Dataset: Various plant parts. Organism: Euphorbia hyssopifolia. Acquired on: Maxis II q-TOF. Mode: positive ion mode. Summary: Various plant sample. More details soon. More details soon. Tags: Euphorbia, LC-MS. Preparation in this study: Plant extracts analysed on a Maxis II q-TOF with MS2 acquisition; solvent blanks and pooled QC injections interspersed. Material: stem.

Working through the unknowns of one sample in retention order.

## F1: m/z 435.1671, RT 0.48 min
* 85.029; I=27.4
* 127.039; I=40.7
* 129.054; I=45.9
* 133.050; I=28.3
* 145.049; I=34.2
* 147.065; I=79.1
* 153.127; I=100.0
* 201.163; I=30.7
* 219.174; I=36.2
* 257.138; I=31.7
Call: Candidate ion formulas, none certain: C23H23N4O5+ 0.19.

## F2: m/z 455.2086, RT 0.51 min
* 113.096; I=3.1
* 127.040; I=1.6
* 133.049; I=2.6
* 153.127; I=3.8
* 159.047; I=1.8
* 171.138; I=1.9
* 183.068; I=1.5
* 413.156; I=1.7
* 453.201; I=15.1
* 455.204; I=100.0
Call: Unknown.

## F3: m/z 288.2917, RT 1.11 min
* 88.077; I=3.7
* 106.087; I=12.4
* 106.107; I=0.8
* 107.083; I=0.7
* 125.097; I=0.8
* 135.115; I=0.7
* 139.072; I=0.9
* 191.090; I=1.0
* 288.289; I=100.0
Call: Best ion formula, uncertain: C17H38NO2+.
Peaks: 88.077 C4H10NO+ | 106.087 C4H12NO2+ (C13H26 lost) | 125.097 C8H13O+ (C9H25NO lost) | 135.115 C10H15+ (C7H23NO2 lost) | 288.289 C17H38NO2+ precursor
Structure candidates for C17H34O2 [M+NH4]+, most likely first: FA 17:0, CCCCCCCCCCCCCCCCC(=O)O 0.30 | Methyl hexadecanoate, CCCCCCCCCCCCCCCC(=O)OC 0.04 | not listed 0.66
